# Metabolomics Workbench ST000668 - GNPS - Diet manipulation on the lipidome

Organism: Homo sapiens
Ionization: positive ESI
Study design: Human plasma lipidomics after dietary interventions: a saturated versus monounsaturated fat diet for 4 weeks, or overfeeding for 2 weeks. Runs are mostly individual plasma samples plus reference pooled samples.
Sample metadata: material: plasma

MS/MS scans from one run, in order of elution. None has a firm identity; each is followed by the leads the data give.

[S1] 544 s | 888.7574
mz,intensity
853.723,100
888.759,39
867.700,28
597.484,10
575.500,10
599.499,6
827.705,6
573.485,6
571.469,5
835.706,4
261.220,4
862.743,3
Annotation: Ion C55H102NO7+, likely [M+NH4]+ of C55H98O7; structure open. Confidence 0.96.
Annotated peaks: 571.469 C37H63O4+; 573.485 C37H65O4+; 575.500 C37H67O4+; 599.499 C39H67O4+; 853.723 C55H97O6+ (H2O + NH3 lost); 888.759 precursor

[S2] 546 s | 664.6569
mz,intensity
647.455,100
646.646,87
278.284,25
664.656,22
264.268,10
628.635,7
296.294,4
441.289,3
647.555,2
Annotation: Ion formula C43H86NO3+; adduct and structure open. Class: Sphingolipids. Confidence 0.99.
Annotated peaks: 264.268 C18H34N+; 278.284 C19H36N+; 628.635 C43H82NO+ (2 H2O lost); 646.646 C43H84NO2+ (H2O lost); 664.656 precursor

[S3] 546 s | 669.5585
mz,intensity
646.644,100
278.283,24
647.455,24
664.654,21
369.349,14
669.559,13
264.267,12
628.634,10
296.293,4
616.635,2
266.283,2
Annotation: Tentative composition C47H73O2+. This scan alone may not settle the call. Some main peaks are unassigned, so the spectrum may be mixed.

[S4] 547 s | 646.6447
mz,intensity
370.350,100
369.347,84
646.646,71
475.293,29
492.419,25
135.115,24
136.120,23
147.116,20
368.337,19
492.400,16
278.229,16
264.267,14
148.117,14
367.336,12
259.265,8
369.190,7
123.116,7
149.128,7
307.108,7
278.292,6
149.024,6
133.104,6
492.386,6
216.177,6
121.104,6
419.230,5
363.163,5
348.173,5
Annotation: Tentative composition C43H84NO2+. This ion alone may not settle the call. Some main peaks are unassigned, so the spectrum may be mixed.

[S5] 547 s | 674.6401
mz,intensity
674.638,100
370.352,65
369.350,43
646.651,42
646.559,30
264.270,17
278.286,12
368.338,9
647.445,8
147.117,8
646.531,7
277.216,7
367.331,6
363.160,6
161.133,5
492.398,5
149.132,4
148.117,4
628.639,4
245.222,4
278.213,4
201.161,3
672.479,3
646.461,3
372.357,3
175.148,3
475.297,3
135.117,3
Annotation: Tentative composition C42H85NNaO3+. This scan alone may not settle the call.

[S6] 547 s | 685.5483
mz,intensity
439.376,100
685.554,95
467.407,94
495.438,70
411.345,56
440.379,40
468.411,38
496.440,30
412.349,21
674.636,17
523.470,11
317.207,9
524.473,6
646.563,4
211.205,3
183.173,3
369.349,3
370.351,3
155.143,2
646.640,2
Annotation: Ion formula C45H74NaO3+; adduct and structure open. This ion alone may not settle the call. Some main peaks are unassigned, so the spectrum may be mixed.

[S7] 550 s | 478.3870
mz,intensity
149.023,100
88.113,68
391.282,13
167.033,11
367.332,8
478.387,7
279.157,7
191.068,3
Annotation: Tentative composition C29H52NO4+. The call may need more than this one scan. Confidence 0.54.
Annotated peaks: 149.023 C8H5O3+; 167.033 C8H7O4+; 391.282 C24H39O4+ (C5H13N lost); 478.387 precursor

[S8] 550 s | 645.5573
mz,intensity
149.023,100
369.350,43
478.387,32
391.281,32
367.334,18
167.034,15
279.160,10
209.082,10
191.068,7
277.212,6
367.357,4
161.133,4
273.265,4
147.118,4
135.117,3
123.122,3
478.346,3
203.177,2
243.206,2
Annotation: Ion formula C45H73O2+; adduct and structure open. Some main peaks are unassigned, so the spectrum may be mixed.

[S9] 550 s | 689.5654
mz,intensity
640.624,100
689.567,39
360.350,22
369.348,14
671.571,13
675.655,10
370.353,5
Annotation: Tentative composition C41H78NaO6+. This ion alone may not settle the call. Some main peaks are unassigned, so the spectrum may be mixed.

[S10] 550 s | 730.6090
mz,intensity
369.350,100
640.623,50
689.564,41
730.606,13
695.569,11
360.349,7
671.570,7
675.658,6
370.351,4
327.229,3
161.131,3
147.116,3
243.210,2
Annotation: Ion formula C49H80NO3+; adduct and structure open. This scan alone may not settle the call.

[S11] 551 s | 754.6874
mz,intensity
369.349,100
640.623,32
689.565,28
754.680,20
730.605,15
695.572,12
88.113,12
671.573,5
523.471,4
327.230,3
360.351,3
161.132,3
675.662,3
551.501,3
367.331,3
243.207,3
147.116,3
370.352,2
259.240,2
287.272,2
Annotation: Tentative composition C46H92NO6+. Confidence 0.71.
Annotated peaks: 369.349 C27H45+; 523.471 C33H63O4+; 640.623 C40H82NO4+

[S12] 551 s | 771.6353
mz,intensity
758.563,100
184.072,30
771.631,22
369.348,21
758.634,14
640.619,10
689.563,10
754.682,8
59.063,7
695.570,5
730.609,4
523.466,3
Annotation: Tentative composition C44H88N2O6P+. Some main peaks are unassigned, so the spectrum may be mixed.

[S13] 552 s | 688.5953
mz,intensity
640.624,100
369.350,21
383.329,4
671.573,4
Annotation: Tentative composition C47H78NO2+. Some main peaks are unassigned, so the spectrum may be mixed.

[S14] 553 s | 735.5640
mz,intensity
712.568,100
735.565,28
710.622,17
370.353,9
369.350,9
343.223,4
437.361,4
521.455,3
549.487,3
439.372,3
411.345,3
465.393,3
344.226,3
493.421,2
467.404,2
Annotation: Ion formula C49H76NaO3+; adduct and structure open. This ion alone may not settle the call. Some main peaks are unassigned, so the spectrum may be mixed.

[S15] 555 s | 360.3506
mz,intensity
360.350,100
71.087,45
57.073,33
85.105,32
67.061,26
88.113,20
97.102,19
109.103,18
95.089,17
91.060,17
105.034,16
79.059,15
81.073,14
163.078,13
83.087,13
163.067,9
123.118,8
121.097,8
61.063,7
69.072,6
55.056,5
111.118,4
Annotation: By mass alone: 121.097 C4H13N2O2+, 88.113 C5H14N+.

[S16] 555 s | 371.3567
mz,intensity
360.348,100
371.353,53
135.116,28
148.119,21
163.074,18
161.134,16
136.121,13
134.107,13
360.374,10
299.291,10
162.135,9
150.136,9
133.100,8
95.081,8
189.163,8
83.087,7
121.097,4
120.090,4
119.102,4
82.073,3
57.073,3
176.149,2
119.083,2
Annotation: By mass alone: 135.116 C10H15+, 133.100 C10H13+.

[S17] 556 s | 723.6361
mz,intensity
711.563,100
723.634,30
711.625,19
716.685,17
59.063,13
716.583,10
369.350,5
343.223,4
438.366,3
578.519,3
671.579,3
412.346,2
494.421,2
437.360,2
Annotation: Ion formula C47H83N2O3+; adduct and structure open. This ion alone may not settle the call. Some main peaks are unassigned, so the spectrum may be mixed.

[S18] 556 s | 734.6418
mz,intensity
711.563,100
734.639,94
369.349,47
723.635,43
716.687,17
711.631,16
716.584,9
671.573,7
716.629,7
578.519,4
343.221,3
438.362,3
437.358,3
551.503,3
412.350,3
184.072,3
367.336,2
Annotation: Ion formula C49H84NO3+; adduct and structure open. This scan alone may not settle the call. Some main peaks are unassigned, so the spectrum may be mixed.

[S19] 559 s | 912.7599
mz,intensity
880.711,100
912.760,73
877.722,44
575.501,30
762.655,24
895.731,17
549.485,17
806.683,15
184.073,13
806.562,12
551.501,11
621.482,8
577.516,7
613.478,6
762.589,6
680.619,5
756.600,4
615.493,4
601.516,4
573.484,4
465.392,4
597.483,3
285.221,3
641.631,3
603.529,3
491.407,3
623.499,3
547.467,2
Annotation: Tentative composition C57H102NO7+. This scan alone may not settle the call. Confidence 0.83.
Annotated peaks: 184.073 C9H12O4+•; 549.485 C35H65O4+; 551.501 C35H67O4+; 573.484 C37H65O4+; 575.501 C37H67O4+; 577.516 C37H69O4+; 601.516 C39H69O4+; 680.619 C42H82NO5+; 762.655 C47H88NO6+; 806.683 C49H92NO7+; 877.722 C57H97O6+ (H2O + NH3 lost); 880.711 C56H96O7+•; 912.760 precursor
